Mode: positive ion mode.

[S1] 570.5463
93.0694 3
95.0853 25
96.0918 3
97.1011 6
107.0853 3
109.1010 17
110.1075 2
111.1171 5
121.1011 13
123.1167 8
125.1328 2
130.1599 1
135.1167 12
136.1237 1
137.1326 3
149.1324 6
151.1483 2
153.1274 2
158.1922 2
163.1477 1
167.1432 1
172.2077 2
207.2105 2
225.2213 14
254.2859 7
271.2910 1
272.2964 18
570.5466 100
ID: Small ions: 163.1477 C12H19+, 153.1274 C10H17O+, 151.1483 C11H19+, 149.1324 C11H17+, 137.1326 C10H17+, 135.1167 C10H15+, 125.1328 C9H17+, 123.1167 C9H15+, 121.1011 C9H13+, 111.1171 C8H15+, 109.1010 C8H13+, 107.0853 C8H11+, 97.1011 C7H13+, 95.0853 C7H11+, 93.0694 C7H9+. Observed at 16.2 min.

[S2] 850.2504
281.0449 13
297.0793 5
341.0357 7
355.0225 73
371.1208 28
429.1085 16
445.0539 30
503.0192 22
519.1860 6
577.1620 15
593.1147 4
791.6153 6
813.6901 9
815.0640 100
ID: Likely siloxane background ion. This scan alone may not settle the call. (p = 0.93). Observed at 15.9 min.

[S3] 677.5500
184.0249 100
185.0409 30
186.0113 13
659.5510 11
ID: Ion formula probably C37H76N2O6P+. What was isolated is the M+2 isotope of that ion. (p = 0.57). Observed at 16.0 min.

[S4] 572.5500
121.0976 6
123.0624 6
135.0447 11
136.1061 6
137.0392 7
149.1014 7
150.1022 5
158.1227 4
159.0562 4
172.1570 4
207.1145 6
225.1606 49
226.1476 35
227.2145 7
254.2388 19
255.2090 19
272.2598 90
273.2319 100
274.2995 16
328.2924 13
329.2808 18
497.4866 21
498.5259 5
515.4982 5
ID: Small ions: 150.1022 C8H12N3+, 121.0976 C4H13N2O2+. Observed at 16.2 min.

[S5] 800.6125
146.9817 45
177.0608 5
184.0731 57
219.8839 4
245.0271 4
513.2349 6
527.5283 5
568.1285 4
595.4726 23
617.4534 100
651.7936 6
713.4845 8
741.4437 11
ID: Ion C45H87NO8P+, likely [M+H]+ of C45H86NO8P; structure open. This scan alone may not settle the call. (p = 0.81). Observed at 16.2 min.
Fragment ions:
  617.4534 = C34H66O7P+
  595.4726 = C35H66NO4P+•
  184.0731 = C5H15NO4P+

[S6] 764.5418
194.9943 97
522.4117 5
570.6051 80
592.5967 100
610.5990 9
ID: Ion formula probably C40H79NO10P+. This scan alone may not settle the call. Observed at 16.2 min.

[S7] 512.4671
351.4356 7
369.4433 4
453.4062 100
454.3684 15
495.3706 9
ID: Ion formula probably C31H62NO4+. This scan alone may not settle the call. Observed at 15.6 min.

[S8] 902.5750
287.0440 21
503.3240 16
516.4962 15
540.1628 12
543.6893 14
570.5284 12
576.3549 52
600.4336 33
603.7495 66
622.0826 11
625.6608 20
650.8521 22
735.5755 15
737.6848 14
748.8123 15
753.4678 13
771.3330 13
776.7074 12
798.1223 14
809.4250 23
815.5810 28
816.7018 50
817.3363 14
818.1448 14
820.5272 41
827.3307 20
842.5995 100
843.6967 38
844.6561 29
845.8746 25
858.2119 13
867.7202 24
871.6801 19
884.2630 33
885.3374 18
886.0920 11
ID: Composition C47H85NO13P+; not identified further. This ion alone may not settle the call. Observed at 15.7 min.

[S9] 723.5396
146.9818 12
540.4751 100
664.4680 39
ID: A weak lead: SM 34:2;O2, C39H77N2O6P, [M+Na]+. (p = 0.55). Observed at 16.4 min.
Fragment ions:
  664.4680 = C36H68NNaO6P+
  146.9818 = C2H5NaO4P+

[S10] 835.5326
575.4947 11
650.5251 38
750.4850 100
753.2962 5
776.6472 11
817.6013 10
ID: Ion C43H80O13P+, likely [M+H]+ of C43H79O13P; structure open. This scan alone may not settle the call. (p = 0.71). Observed at 15.4 min.
Fragment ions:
  750.4850 = C42H71O9P+•

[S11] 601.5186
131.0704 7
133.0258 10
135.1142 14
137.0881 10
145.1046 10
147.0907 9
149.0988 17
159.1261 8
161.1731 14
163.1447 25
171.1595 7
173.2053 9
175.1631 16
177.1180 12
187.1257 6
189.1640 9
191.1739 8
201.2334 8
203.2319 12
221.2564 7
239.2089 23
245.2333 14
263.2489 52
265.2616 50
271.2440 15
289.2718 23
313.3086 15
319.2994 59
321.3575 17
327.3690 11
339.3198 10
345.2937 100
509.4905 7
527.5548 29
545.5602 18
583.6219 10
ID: Ion formula probably C39H69O4+. Observed at 15.9 min.

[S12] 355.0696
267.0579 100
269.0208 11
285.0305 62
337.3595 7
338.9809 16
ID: Likely siloxane background ion. This scan alone may not settle the call. (p = 0.93). Observed at 15.9 min.

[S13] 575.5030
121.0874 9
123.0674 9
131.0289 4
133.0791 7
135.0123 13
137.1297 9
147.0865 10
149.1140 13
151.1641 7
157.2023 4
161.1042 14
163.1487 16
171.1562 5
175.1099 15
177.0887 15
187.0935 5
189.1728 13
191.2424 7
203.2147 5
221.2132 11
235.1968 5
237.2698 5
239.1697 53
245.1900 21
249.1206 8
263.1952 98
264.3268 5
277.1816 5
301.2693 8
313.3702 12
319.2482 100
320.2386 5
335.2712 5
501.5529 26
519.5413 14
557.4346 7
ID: Composition C37H67O4+; not identified further. This scan alone may not settle the call. Much of the strong signal is not assigned to this ion. Observed at 15.4 min.

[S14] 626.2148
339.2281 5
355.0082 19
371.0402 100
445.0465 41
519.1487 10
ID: Likely siloxane background ion. This scan alone may not settle the call. (p = 0.93). Observed at 16.4 min.

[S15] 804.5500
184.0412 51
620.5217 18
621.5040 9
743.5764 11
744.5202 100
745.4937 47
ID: Composition C46H79NO8P+; not identified further. This scan alone may not settle the call. Much of the strong signal is not assigned to this ion. Observed at 16.3 min.

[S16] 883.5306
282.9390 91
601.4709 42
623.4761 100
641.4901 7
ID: Ion formula probably C47H80O13P+. This scan alone may not settle the call. Observed at 15.5 min.

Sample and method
Sample origin: Homo sapiens
Instrument: LTQ Velos ETD
Study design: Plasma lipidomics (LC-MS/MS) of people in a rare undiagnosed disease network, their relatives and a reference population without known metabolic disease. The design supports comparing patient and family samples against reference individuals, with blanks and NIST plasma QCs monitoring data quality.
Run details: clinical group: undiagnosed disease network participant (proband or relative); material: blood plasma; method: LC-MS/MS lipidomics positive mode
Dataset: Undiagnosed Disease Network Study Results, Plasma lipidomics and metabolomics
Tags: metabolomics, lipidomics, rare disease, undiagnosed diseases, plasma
